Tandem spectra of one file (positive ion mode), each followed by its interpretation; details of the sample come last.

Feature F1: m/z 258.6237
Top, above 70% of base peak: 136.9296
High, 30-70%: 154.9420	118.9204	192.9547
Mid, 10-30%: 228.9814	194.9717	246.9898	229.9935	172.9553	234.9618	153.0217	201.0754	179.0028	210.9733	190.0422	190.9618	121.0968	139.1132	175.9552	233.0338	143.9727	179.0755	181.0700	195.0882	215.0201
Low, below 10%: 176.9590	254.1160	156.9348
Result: Reads as inorganic or metal-containing ion. A better scan would help confirm this. Elutes at 7.0 min.

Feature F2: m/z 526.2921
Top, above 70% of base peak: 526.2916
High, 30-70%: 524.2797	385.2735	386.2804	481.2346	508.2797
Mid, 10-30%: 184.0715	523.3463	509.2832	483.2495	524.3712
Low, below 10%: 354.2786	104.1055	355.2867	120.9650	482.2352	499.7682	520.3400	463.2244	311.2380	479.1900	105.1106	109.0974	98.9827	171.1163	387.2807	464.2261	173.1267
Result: Mass differences fit H2O to 508.2797. Best ion formula, uncertain: C27H45NO7P+. Likely class: Glycerophospholipids. Elutes at 7.0 min.

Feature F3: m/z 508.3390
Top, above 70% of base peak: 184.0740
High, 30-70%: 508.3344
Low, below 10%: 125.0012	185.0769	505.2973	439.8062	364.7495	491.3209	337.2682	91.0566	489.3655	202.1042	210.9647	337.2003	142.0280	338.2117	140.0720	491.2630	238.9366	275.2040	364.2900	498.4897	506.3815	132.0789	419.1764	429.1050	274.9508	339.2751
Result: Composition C25H51NO7P+; not identified further. Elutes at 7.0 min.

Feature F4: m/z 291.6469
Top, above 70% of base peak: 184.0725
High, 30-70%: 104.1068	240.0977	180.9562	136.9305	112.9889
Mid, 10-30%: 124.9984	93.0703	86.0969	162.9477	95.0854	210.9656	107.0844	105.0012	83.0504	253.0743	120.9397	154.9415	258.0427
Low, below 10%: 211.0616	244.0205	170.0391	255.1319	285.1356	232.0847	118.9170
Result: Formula: undetermined. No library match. Elutes at 7.1 min.

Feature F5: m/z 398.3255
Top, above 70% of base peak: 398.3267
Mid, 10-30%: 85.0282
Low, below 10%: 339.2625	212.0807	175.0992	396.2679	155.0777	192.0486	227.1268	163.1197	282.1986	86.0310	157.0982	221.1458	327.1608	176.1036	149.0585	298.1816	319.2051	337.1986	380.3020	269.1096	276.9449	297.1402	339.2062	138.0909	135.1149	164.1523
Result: Composition C23H44NO4+; not identified further. A better scan would help confirm this. Elutes at 7.1 min.

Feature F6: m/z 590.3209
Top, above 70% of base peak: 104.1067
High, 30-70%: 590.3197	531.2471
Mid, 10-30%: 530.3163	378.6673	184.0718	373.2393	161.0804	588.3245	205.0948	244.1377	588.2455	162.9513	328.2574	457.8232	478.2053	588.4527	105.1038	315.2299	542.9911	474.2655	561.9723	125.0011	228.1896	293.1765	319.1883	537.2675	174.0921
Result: Mass differences fit C3H9N to 531.2471. Composition C30H50NNaO7P+; not identified further. A better scan would help confirm this. Elutes at 7.1 min.

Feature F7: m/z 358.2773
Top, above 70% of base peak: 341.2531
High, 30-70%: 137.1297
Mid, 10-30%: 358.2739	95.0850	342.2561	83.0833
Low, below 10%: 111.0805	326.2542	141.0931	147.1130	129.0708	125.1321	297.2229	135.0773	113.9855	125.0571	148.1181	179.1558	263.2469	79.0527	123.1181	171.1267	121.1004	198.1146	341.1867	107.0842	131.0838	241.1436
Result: Composition C20H40NO2S+; not identified further. A better scan would help confirm this. Elutes at 7.1 min.

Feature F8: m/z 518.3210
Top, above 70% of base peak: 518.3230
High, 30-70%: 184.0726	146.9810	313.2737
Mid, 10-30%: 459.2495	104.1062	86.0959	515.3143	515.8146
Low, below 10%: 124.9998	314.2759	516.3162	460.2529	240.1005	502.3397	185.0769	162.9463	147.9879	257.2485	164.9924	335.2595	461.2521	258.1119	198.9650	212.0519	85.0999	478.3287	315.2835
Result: By mass alone: 104.1062 C5H14NO+, 86.0959 C5H12N+. Often a marker: 104.1062 (choline); isomers are possible. Tentative formulas, best first: C24H50NNaO7P+ (56% of fragment height). If right, neutral C24H50NO7P, [M+Na]+. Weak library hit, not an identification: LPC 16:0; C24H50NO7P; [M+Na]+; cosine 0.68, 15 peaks. Elutes at 7.1 min.

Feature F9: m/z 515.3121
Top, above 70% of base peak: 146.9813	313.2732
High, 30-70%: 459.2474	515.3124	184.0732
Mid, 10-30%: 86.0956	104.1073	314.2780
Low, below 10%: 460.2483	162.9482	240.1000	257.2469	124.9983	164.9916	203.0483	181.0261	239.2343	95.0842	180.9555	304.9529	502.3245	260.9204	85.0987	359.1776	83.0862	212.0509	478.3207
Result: Mass differences fit C4H8 to 459.2474. By mass alone: 86.0956 C5H12N+. Formula: undetermined. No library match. Elutes at 7.1 min.

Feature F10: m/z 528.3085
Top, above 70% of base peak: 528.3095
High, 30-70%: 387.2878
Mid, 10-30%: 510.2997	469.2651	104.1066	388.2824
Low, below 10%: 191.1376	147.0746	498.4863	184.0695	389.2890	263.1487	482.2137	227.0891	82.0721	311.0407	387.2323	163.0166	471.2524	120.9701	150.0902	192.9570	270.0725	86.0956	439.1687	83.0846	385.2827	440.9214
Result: Mass differences fit C2H8NO4P to 387.2878. Best ion formula, uncertain: C27H47NO7P+. Elutes at 7.2 min.

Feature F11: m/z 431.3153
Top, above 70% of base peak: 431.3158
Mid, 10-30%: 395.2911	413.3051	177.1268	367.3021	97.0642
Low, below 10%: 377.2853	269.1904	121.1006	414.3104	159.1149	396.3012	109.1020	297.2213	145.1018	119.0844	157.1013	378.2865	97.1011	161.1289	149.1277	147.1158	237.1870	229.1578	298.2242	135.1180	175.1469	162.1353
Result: Composition C27H43O4+; not identified further. Elutes at 7.2 min.

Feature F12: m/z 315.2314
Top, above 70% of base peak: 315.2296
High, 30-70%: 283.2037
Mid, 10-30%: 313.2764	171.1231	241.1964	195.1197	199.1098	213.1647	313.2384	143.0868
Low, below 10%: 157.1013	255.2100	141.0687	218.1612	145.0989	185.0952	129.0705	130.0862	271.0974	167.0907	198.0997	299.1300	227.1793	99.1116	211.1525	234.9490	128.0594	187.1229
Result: Mass differences fit CH4O to 283.2037, C2H4O2 to 255.2100. Composition C21H31O2+; not identified further. Elutes at 7.2 min.

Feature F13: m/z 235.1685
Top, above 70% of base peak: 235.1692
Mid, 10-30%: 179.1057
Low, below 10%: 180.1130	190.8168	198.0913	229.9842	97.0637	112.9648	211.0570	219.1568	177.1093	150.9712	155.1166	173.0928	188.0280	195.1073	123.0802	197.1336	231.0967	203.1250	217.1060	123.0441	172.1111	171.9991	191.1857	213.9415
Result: Mass differences fit C4H8 to 179.1057. Best ion formula, uncertain: C15H23O2+. Elutes at 7.2 min.
Candidates for C15H22O2 [M+H]+, with the chance of each: 3,5-Ditert-butyl-4-hydroxybenzaldehyde, CC(C)(C)c1cc(C=O)cc(C(C)(C)C)c1O 0.10; not listed 0.90

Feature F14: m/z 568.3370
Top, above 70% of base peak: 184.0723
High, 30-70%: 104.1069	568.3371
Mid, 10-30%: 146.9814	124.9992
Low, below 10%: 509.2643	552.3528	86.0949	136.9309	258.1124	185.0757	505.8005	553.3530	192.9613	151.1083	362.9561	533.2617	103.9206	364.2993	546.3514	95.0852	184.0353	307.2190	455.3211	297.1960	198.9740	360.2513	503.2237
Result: Best ion formula, uncertain: C28H52NNaO7P+. Likely class: Glycerophospholipids. A better scan would help confirm this. Elutes at 7.2 min.

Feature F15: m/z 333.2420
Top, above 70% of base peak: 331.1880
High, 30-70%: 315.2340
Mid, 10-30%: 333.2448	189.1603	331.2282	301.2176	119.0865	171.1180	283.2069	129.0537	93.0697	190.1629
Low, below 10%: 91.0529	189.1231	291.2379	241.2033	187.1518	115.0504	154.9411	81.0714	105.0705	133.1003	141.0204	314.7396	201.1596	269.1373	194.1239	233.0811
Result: Best ion formula, uncertain: C21H33O3+. Elutes at 7.2 min.

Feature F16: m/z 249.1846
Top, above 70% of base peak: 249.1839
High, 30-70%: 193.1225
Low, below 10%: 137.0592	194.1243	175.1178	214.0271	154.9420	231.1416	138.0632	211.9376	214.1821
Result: Mass differences fit C4H8 to 193.1225. [M+H]+ of C16H24O2; best candidate, uncertain: 3',5'-Bis(tert-butyl)-4'-hydroxyacetophenone, CC(=O)c1cc(C(C)(C)C)c(O)c(C(C)(C)C)c1. A better scan would help confirm this. Elutes at 7.3 min.
Candidates for C16H24O2 [M+H]+, with the chance of each: 3',5'-Bis(tert-butyl)-4'-hydroxyacetophenone, CC(=O)c1cc(C(C)(C)C)c(O)c(C(C)(C)C)c1 0.62; not listed 0.38

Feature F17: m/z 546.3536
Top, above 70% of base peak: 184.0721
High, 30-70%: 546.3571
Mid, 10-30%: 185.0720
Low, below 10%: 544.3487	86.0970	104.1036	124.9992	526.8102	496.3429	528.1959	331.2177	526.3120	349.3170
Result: C28H53NO7P+; most likely C28H52NO7P as [M+H]+. No structure assigned. Likely class: Glycerophospholipids. A better scan would help confirm this. Elutes at 7.3 min.

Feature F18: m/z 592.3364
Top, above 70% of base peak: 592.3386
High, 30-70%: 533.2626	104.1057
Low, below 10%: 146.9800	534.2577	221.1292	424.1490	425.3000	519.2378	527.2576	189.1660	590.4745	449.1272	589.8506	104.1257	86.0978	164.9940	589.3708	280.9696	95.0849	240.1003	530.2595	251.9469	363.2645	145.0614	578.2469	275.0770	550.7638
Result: Mass differences fit C3H9N to 533.2626. Probably LPC 22:5, C30H52NO7P, as [M+Na]+. Elutes at 7.3 min.

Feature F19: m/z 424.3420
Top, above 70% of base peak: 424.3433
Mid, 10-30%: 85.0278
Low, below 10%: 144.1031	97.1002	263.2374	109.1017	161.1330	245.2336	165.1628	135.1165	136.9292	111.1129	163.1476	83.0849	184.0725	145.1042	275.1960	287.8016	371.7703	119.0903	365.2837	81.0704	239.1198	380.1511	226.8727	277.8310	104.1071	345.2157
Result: By mass alone: 97.1002 C7H13+, 85.0278 C4H5O2+. Tentative formulas, best first: C25H46NO4+ (50% of fragment height). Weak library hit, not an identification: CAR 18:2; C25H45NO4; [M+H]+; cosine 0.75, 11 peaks. Elutes at 7.4 min.

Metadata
Organism: Homo sapiens
MS platform: maXis 4G
Preparation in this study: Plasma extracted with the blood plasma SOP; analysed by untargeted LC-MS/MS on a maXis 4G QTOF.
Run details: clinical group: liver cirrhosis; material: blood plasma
Data set: Nobel twin study blood plasma
Keywords: blood, serum, twins, NAFLD, Cirrhosis
Accession: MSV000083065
